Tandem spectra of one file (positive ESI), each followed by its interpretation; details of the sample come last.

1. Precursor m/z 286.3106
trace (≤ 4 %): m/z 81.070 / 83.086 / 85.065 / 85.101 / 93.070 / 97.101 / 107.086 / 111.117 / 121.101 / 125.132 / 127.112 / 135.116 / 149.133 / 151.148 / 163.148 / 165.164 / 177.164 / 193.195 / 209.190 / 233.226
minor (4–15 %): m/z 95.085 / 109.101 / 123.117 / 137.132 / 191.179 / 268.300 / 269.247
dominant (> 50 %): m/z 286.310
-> Tentative composition C18H40NO+. Estimated probability 0.65. It comes off at 10.5 min.
Fragment ions: 81.070 = C6H9+; 83.086 = C6H11+; 85.065 = C5H9O+; 85.101 = C6H13+; 95.085 = C7H11+; 97.101 = C7H13+; 109.101 = C8H13+; 111.117 = C8H15+; 123.117 = C9H15+; 125.132 = C9H17+; 127.112 = C8H15O+; 137.132 = C10H17+; 151.148 = C11H19+; 268.300 = C18H38N+ (H2O lost); 286.310 = C18H40NO+ precursor

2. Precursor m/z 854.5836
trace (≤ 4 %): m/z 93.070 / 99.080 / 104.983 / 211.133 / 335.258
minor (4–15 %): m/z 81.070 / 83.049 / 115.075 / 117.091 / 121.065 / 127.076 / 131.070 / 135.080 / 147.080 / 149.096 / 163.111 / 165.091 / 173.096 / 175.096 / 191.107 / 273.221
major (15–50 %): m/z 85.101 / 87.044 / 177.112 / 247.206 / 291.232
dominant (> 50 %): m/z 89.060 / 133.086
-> Tentatively CCCCCCCCCc1ccc(OCCOCCOCCOCCOCCOCCOCCOCCOCCOCCOCCOCCOCCOCCO)cc1 or a related isomer (C43H80O15, [M+NH4]+). Estimated probability 0.52. It comes off at 10.6 min.
Possible structures for C43H80O15 [M+NH4]+ (probability): CCCCCCCCCc1ccc(OCCOCCOCCOCCOCCOCCOCCOCCOCCOCCOCCOCCOCCOCCO)cc1, p=0.33; CCC(C)CCC(CC)c1ccc(OCCOCCOCCOCCOCCOCCOCCOCCOCCOCCOCCOCCOCCOCCO)cc1, p=0.06; CCCCCCC(C)(C)c1ccc(OCCOCCOCCOCCOCCOCCOCCOCCOCCOCCOCCOCCOCCOCCO)cc1, p=0.04; something else, p=0.57
Fragment ions: 81.070 = C6H9+; 83.049 = C5H7O+; 85.101 = C6H13+; 87.044 = C4H7O2+; 89.060 = C4H9O2+; 115.075 = C6H11O2+; 117.091 = C6H13O2+; 121.065 = C8H9O+; 127.076 = C7H11O2+; 131.070 = C6H11O3+; 133.086 = C6H13O3+; 135.080 = C9H11O+; 147.080 = C10H11O+; 149.096 = C10H13O+; 165.091 = C10H13O2+; 173.096 = C12H13O+; 175.096 = C8H15O4+; 177.112 = C8H17O4+; 191.107 = C12H15O2+; 247.206 = C17H27O+; 273.221 = C19H29O+; 291.232 = C19H31O2+

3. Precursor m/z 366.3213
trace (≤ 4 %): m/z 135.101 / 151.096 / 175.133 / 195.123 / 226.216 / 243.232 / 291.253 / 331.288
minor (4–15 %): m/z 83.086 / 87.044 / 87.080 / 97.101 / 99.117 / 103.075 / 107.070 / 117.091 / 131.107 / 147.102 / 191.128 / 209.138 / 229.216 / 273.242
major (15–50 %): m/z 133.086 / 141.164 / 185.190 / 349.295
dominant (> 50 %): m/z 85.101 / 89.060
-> Precursor loses NH3 to 349.295. Low-mass fragments fit 147.102 C7H15O3+, 141.164 C10H21+, 133.086 C6H13O3+, 131.107 C7H15O2+, 117.091 C6H13O2+, 103.075 C5H11O2+, 99.117 C7H15+, 89.060 C4H9O2+, 87.080 C5H11O+, 87.044 C4H7O2+, 85.101 C6H13+, 83.086 C6H11+. Possible markers: 133.086 (polyethylene glycol unit), 89.060 (polyethylene glycol unit). It comes off at 10.6 min.

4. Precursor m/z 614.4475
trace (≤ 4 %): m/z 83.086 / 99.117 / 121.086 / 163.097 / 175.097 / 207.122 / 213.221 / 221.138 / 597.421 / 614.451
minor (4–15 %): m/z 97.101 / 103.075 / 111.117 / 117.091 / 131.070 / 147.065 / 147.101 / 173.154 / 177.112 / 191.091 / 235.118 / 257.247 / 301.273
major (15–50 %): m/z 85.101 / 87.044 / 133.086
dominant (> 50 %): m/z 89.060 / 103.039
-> Tentatively CCCCCCCCCCCCOCCOCCOCCOCCOCCOCCOCCOCCOCC(=O)O or a related isomer (C30H60O11, [M+NH4]+). Class: Carboxylic acids and derivatives. Estimated probability 0.67. It comes off at 10.8 min.
Possible structures for C30H60O11 [M+NH4]+ (probability): CCCCCCCCCCCCOCCOCCOCCOCCOCCOCCOCCOCCOCC(=O)O, p=0.67; something else, p=0.33
Fragment ions: 85.101 = C6H13+; 87.044 = C4H7O2+; 89.060 = C4H9O2+; 97.101 = C7H13+; 103.039 = C4H7O3+; 103.075 = C5H11O2+; 111.117 = C8H15+; 117.091 = C6H13O2+; 131.070 = C6H11O3+; 133.086 = C6H13O3+; 147.065 = C6H11O4+; 147.101 = C7H15O3+; 173.154 = C10H21O2+; 177.112 = C8H17O4+; 191.091 = C8H15O5+; 235.118 = C10H19O6+; 257.247 = C16H33O2+; 301.273 = C18H37O3+; 614.451 = C30H64NO11+ precursor

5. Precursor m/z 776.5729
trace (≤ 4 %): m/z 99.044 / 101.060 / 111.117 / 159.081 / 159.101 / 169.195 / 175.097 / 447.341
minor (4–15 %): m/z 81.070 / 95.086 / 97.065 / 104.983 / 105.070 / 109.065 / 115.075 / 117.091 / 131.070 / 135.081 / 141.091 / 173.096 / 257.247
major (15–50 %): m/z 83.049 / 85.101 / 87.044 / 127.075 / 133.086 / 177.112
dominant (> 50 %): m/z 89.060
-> Likely formula C38H78O14 ([M+NH4]+, ion C38H82NO14+). Estimated probability 0.85. It comes off at 10.8 min.
Possible structures for C38H78O14 [M+NH4]+ (probability): CCCCCCCCCCCCOCCOCCOCCOCCOCCOCCOCCOCCOCCOCCOCCOCCOCCO, p=0.30; something else, p=0.70
Fragment ions: 81.070 = C6H9+; 83.049 = C5H7O+; 85.101 = C6H13+; 87.044 = C4H7O2+; 89.060 = C4H9O2+; 95.086 = C7H11+; 97.065 = C6H9O+; 104.983 = C2HO5+; 105.070 = C8H9+; 109.065 = C7H9O+; 115.075 = C6H11O2+; 117.091 = C6H13O2+; 127.075 = C7H11O2+; 131.070 = C6H11O3+; 133.086 = C6H13O3+; 135.081 = C9H11O+; 141.091 = C8H13O2+; 173.096 = C12H13O+; 177.112 = C8H17O4+; 257.247 = C16H33O2+

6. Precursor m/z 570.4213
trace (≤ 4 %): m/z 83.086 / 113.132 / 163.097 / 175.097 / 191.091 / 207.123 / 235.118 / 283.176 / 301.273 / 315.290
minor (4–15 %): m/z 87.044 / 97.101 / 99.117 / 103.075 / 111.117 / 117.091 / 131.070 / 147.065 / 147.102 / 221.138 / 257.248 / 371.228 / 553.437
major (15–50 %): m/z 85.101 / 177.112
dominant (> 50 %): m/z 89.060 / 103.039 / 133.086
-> Tentatively CCCCCCCCCCCCOCCOCCOCCOCCOCCOCCOCCOCC(=O)O or a related isomer (C28H56O10, [M+NH4]+). Class: Carboxylic acids and derivatives. Estimated probability 0.53. It comes off at 10.8 min.
Possible structures for C28H56O10 [M+NH4]+ (probability): CCCCCCCCCCCCOCCOCCOCCOCCOCCOCCOCCOCC(=O)O, p=0.53; something else, p=0.47
Fragment ions: 85.101 = C6H13+; 87.044 = C4H7O2+; 89.060 = C4H9O2+; 97.101 = C7H13+; 99.117 = C7H15+; 103.039 = C4H7O3+; 103.075 = C5H11O2+; 111.117 = C8H15+; 117.091 = C6H13O2+; 131.070 = C6H11O3+; 133.086 = C6H13O3+; 147.065 = C6H11O4+; 147.102 = C7H15O3+; 177.112 = C8H17O4+; 221.138 = C10H21O5+; 257.248 = C16H33O2+; 371.228 = C16H35O9+

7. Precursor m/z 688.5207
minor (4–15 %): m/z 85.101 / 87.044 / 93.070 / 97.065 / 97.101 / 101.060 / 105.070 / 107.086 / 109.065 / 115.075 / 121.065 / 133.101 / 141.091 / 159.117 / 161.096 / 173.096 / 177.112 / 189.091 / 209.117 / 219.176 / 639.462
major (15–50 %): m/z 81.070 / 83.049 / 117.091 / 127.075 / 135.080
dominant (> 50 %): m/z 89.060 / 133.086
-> Likely formula C34H70O12 ([M+NH4]+, ion C34H74NO12+). Estimated probability 0.74. It comes off at 10.9 min.
Possible structures for C34H70O12 [M+NH4]+ (probability): CCCCCCCCCCCCOCCOCCOCCOCCOCCOCCOCCOCCOCCOCCOCCO, p=0.15; something else, p=0.85
Fragment ions: 81.070 = C6H9+; 83.049 = C5H7O+; 85.101 = C6H13+; 87.044 = C4H7O2+; 89.060 = C4H9O2+; 93.070 = C7H9+; 97.065 = C6H9O+; 97.101 = C7H13+; 101.060 = C5H9O2+; 105.070 = C8H9+; 107.086 = C8H11+; 109.065 = C7H9O+; 115.075 = C6H11O2+; 117.091 = C6H13O2+; 121.065 = C8H9O+; 127.075 = C7H11O2+; 133.086 = C6H13O3+; 133.101 = C10H13+; 135.080 = C9H11O+; 141.091 = C8H13O2+; 159.117 = C12H15+; 161.096 = C11H13O+; 173.096 = C12H13O+; 177.112 = C8H17O4+; 189.091 = C12H13O2+; 209.117 = C12H17O3+

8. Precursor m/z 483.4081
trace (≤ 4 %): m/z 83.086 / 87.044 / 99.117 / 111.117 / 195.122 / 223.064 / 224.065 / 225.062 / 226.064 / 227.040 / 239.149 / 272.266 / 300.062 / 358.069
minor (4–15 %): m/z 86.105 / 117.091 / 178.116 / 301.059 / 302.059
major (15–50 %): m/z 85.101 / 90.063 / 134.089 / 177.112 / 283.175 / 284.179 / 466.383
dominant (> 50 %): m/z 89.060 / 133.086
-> Tentative composition C25H56NO7+. The selected precursor is its M+1 isotope peak. Estimated probability 0.71. It comes off at 10.9 min.

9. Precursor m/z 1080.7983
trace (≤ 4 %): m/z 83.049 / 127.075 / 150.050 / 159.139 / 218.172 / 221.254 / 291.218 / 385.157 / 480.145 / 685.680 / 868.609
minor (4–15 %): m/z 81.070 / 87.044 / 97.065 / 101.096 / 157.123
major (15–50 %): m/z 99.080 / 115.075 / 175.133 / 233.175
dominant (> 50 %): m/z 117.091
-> Tentatively CC(O)COC(C)COC(C)COC(C)COC(C)COC(C)COC(C)COC(C)COC(C)COC(C)COC(C)COC(C)COC(C)COC(C)COC(C)COC(C)COC(C)COC(C)CO (C54H110O19, [M+NH4]+). Class: Organooxygen compounds. Estimated probability 0.64. It comes off at 11.1 min.
Possible structures for C54H110O19 [M+NH4]+ (probability): CC(O)COC(C)COC(C)COC(C)COC(C)COC(C)COC(C)COC(C)COC(C)COC(C)COC(C)COC(C)COC(C)COC(C)COC(C)COC(C)COC(C)COC(C)CO, p=0.64; something else, p=0.36
Fragment ions: 81.070 = C6H9+; 87.044 = C4H7O2+; 97.065 = C6H9O+; 99.080 = C6H11O+; 101.096 = C6H13O+; 115.075 = C6H11O2+; 117.091 = C6H13O2+; 157.123 = C9H17O2+; 175.133 = C9H19O3+; 233.175 = C12H25O4+

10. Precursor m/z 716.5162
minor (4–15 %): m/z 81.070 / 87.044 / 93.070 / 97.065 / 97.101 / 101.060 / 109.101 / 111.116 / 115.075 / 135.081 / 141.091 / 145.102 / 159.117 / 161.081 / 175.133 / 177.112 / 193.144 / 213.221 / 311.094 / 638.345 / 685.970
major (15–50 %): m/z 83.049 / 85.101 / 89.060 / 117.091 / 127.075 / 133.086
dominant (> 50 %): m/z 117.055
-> Tentative composition C35H74NO13+. Estimated probability 0.57. It comes off at 11.1 min.
Fragment ions: 81.070 = C6H9+; 83.049 = C5H7O+; 85.101 = C6H13+; 87.044 = C4H7O2+; 89.060 = C4H9O2+; 93.070 = C7H9+; 97.065 = C6H9O+; 97.101 = C7H13+; 101.060 = C5H9O2+; 109.101 = C8H13+; 115.075 = C6H11O2+; 117.055 = C5H9O3+; 117.091 = C6H13O2+; 127.075 = C7H11O2+; 133.086 = C6H13O3+; 135.081 = C9H11O+; 141.091 = C8H13O2+; 145.102 = C11H13+; 159.117 = C12H15+; 161.081 = C7H13O4+; 175.133 = C9H19O3+; 177.112 = C8H17O4+; 193.144 = C9H21O4+; 213.221 = C14H29O+

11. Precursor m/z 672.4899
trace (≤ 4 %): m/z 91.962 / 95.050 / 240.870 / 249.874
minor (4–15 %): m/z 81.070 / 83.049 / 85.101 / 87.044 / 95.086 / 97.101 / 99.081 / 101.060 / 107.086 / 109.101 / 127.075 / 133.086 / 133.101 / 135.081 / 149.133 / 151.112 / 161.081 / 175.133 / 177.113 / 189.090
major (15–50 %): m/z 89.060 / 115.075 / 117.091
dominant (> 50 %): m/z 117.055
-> Tentative composition C33H70NO12+. The call may need more than this one scan. Estimated probability 0.78. It comes off at 11.1 min.
Fragment ions: 81.070 = C6H9+; 83.049 = C5H7O+; 85.101 = C6H13+; 87.044 = C4H7O2+; 89.060 = C4H9O2+; 95.086 = C7H11+; 97.101 = C7H13+; 99.081 = C6H11O+; 101.060 = C5H9O2+; 107.086 = C8H11+; 109.101 = C8H13+; 115.075 = C6H11O2+; 117.055 = C5H9O3+; 117.091 = C6H13O2+; 127.075 = C7H11O2+; 133.086 = C6H13O3+; 133.101 = C10H13+; 135.081 = C9H11O+; 149.133 = C11H17+; 151.112 = C10H15O+; 161.081 = C7H13O4+; 175.133 = C9H19O3+; 177.113 = C8H17O4+; 189.090 = C12H13O2+

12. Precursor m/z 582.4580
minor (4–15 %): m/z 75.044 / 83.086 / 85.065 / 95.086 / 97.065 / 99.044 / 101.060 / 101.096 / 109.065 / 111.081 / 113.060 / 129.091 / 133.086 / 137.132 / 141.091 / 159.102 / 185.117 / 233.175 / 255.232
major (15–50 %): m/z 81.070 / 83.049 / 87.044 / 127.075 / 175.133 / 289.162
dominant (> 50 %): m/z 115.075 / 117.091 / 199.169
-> Candidate ion formulas, none certain: C30H64NO9+, score 0.58. The first would be C30H60O9 as [M+NH4]+. Under C30H64NO9+: peaks explained: 255.232 C16H31O2+, 233.175 C12H25O4+, 199.169 C12H23O2+, 185.117 C10H17O3+, 175.133 C9H19O3+, 159.102 C8H15O3+, 141.091 C8H13O2+, 137.132 C10H17+, 133.086 C6H13O3+, 129.091 C7H13O2+, 127.075 C7H11O2+, 117.091 C6H13O2+, 115.075 C6H11O2+, 113.060 C6H9O2+, 111.081 C7H11O+, 109.065 C7H9O+, 101.096 C6H13O+, 101.060 C5H9O2+, 99.044 C5H7O2+, 97.065 C6H9O+, 95.086 C7H11+, 87.044 C4H7O2+, 85.065 C5H9O+, 83.086 C6H11+, 83.049 C5H7O+, 81.070 C6H9+, 75.044 C3H7O2+. It comes off at 11.2 min.

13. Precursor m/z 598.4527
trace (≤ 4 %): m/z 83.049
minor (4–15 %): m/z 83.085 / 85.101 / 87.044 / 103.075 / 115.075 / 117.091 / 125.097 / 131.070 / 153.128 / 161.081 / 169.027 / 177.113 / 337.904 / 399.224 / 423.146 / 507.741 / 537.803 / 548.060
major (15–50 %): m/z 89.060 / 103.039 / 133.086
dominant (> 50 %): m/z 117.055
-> Likely formula C30H60O10 ([M+NH4]+, ion C30H64NO10+). This scan alone may not settle the call. Estimated probability 0.80. It comes off at 11.2 min.
Possible structures for C30H60O10 [M+NH4]+ (probability): CCCCCCCCCCCCCC(=O)OCCOCCOCCOCCOCCOCCOCCOCCO, p=0.19; something else, p=0.81
Fragment ions: 83.085 = C6H11+; 85.101 = C6H13+; 87.044 = C4H7O2+; 89.060 = C4H9O2+; 103.039 = C4H7O3+; 103.075 = C5H11O2+; 115.075 = C6H11O2+; 117.055 = C5H9O3+; 117.091 = C6H13O2+; 125.097 = C8H13O+; 131.070 = C6H11O3+; 133.086 = C6H13O3+; 153.128 = C10H17O+; 161.081 = C7H13O4+; 177.113 = C8H17O4+

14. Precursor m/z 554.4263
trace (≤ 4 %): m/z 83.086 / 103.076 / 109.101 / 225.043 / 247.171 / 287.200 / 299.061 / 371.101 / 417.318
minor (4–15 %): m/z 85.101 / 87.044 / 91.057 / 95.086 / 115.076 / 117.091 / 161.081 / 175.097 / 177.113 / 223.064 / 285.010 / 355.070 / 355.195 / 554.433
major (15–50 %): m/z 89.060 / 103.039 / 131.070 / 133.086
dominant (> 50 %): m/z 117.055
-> Likely CCCCCCCCCCCCCOCCOCCOCCOCCOCCOCCOCC(=O)OC or a close isomer (C28H56O9, [M+NH4]+). Class: Carboxylic acids and derivatives. Estimated probability 0.70. It comes off at 11.2 min.
Possible structures for C28H56O9 [M+NH4]+ (probability): CCCCCCCCCCCCCOCCOCCOCCOCCOCCOCCOCC(=O)OC, p=0.70; something else, p=0.30
Fragment ions: 85.101 = C6H13+; 87.044 = C4H7O2+; 89.060 = C4H9O2+; 95.086 = C7H11+; 103.039 = C4H7O3+; 115.076 = C6H11O2+; 117.055 = C5H9O3+; 117.091 = C6H13O2+; 131.070 = C6H11O3+; 133.086 = C6H13O3+; 161.081 = C7H13O4+; 175.097 = C8H15O4+; 177.113 = C8H17O4+; 355.195 = C15H31O9+

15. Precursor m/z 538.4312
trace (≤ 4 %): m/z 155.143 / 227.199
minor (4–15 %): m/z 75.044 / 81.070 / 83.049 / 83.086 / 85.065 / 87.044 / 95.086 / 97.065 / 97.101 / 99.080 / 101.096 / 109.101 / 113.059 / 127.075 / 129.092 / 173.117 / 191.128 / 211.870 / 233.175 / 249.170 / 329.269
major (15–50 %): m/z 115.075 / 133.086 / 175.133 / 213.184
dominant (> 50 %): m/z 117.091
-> Candidate ion formulas, none certain: C28H60NO8+, score 0.59. The first would be C28H56O8 as [M+NH4]+. Under C28H60NO8+: peaks explained: 249.170 C12H25O5+, 233.175 C12H25O4+, 213.184 C13H25O2+, 191.128 C9H19O4+, 175.133 C9H19O3+, 173.117 C9H17O3+, 129.092 C7H13O2+, 127.075 C7H11O2+, 117.091 C6H13O2+, 115.075 C6H11O2+, 113.059 C6H9O2+, 109.101 C8H13+, 101.096 C6H13O+, 99.080 C6H11O+, 97.101 C7H13+, 97.065 C6H9O+, 95.086 C7H11+, 87.044 C4H7O2+, 85.065 C5H9O+, 83.086 C6H11+, 83.049 C5H7O+, 81.070 C6H9+, 75.044 C3H7O2+. It comes off at 11.2 min.

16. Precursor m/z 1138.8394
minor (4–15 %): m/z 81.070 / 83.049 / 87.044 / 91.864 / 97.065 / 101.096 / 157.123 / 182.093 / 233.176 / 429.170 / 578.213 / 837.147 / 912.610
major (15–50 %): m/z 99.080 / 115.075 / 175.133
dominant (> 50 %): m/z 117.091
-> Tentatively CC(O)COC(C)COC(C)COC(C)COC(C)COC(C)COC(C)COC(C)COC(C)COC(C)COC(C)COC(C)COC(C)COC(C)COC(C)COC(C)COC(C)COC(C)COC(C)CO (C57H116O20, [M+NH4]+). Estimated probability 0.60. It comes off at 11.3 min.
Possible structures for C57H116O20 [M+NH4]+ (probability): CC(O)COC(C)COC(C)COC(C)COC(C)COC(C)COC(C)COC(C)COC(C)COC(C)COC(C)COC(C)COC(C)COC(C)COC(C)COC(C)COC(C)COC(C)COC(C)CO, p=0.60; something else, p=0.40
Fragment ions: 81.070 = C6H9+; 83.049 = C5H7O+; 87.044 = C4H7O2+; 97.065 = C6H9O+; 99.080 = C6H11O+; 101.096 = C6H13O+; 115.075 = C6H11O2+; 117.091 = C6H13O2+; 157.123 = C9H17O2+; 175.133 = C9H19O3+; 233.176 = C12H25O4+; 429.170 = C27H25O5+

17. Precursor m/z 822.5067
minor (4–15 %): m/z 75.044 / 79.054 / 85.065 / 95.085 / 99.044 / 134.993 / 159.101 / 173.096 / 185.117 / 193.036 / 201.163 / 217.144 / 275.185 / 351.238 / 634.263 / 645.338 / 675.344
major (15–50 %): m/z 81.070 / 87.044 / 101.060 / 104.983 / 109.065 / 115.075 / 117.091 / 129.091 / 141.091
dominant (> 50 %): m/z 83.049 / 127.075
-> Low-mass fragments fit 159.101 C8H15O3+, 141.091 C8H13O2+, 129.091 C7H13O2+, 127.075 C7H11O2+, 117.091 C6H13O2+, 115.075 C6H11O2+, 109.065 C7H9O+, 101.060 C5H9O2+, 99.044 C5H7O2+, 95.085 C7H11+, 87.044 C4H7O2+, 85.065 C5H9O+, 83.049 C5H7O+, 81.070 C6H9+, 79.054 C6H7+, 75.044 C3H7O2+. It comes off at 11.3 min.

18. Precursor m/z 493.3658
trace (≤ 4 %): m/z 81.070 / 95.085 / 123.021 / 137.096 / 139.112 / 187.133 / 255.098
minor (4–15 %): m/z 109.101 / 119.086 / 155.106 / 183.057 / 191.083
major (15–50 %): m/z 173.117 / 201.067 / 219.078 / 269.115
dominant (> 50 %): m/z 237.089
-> Candidate ion formulas, none certain: C26H54O6P+, score 0.78. The first would be C26H53O6P as [M+H]+. Under C26H54O6P+: fragment formulas: 269.115 C10H22O6P+, 237.089 C9H18O5P+, 219.078 C9H16O4P+, 201.067 C9H14O3P+, 191.083 C8H16O3P+, 173.117 C9H17O3+, 155.106 C9H15O2+, 119.086 C9H11+, 109.101 C8H13+. It comes off at 11.4 min.

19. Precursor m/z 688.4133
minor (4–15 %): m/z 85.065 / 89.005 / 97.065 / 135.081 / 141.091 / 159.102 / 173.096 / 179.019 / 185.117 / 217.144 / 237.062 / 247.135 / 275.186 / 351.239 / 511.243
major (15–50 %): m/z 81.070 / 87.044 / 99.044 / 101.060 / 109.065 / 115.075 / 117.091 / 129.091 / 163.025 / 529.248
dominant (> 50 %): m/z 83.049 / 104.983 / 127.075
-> Low-mass fragments fit 159.102 C8H15O3+, 141.091 C8H13O2+, 135.081 C9H11O+, 129.091 C7H13O2+, 127.075 C7H11O2+, 117.091 C6H13O2+, 115.075 C6H11O2+, 109.065 C7H9O+, 101.060 C5H9O2+, 99.044 C5H7O2+, 97.065 C6H9O+, 87.044 C4H7O2+, 85.065 C5H9O+, 83.049 C5H7O+, 81.070 C6H9+. It comes off at 11.4 min.

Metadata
Source given for the study: environmental samples
Instrument: Q Exactive
Preparation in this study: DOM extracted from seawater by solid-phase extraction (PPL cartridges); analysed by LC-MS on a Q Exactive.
Method: Q Exactive LC-MS
Extract: solid-phase extraction (PPL)
Setting: coral reef
Material: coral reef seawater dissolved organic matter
Project: DOM - Curacao Coral Reef
MassIVE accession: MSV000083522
